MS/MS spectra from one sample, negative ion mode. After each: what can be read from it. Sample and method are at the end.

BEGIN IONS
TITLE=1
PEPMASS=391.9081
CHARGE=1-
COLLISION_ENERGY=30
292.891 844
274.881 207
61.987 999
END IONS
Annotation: Likely inorganic or metal-containing ion. Estimated probability 0.80. Retention time: 836 s.

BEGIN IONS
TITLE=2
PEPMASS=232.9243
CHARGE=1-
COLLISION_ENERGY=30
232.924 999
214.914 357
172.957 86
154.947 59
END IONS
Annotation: Likely inorganic or metal-containing ion. Estimated probability 0.80. Retention time: 836 s.

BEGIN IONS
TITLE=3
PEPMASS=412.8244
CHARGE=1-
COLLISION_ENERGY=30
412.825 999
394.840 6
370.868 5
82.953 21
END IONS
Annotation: Likely inorganic or metal-containing ion. A better scan would help confirm this. Estimated probability 0.78. Retention time: 837 s.

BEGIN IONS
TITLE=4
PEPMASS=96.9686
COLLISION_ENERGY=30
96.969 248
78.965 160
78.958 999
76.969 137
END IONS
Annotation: Likely inorganic or metal-containing ion. Estimated probability 0.80. Retention time: 837 s.

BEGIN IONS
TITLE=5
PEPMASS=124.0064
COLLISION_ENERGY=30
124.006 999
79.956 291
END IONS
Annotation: Likely inorganic or metal-containing ion. A better scan would help confirm this. Estimated probability 0.78. Retention time: 838 s.

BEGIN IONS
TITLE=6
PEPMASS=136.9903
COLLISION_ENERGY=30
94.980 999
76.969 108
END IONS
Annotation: Ion formula probably C3H5O4S-. Estimated probability 0.63. Retention time: 838 s.
Peak assignments: 94.980: CH3O3S- (loss of C2H2O); 76.969: CHO2S- (loss of C2H4O2)

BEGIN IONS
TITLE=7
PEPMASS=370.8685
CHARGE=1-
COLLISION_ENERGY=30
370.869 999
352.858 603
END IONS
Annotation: Likely inorganic or metal-containing ion. Estimated probability 0.80. Retention time: 838 s.

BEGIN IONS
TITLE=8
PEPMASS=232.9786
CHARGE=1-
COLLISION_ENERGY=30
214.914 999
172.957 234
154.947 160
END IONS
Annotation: Likely inorganic or metal-containing ion. Estimated probability 0.80. The spectrum may be mixed. Retention time: 839 s.

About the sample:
Source: Mus musculus
MS platform: Thermo Q Exactive HF-X Orbitrap
Study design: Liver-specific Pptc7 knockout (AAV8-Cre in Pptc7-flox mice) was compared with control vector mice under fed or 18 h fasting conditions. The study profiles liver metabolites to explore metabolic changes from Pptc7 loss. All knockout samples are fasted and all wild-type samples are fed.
Method: HILIC negative mode
Genotype: hepatic Pptc7 knockout
Material: Liver
Extract: acetonitrile/methanol/water 4/4/2
Treatment: fasting 18 h
Study: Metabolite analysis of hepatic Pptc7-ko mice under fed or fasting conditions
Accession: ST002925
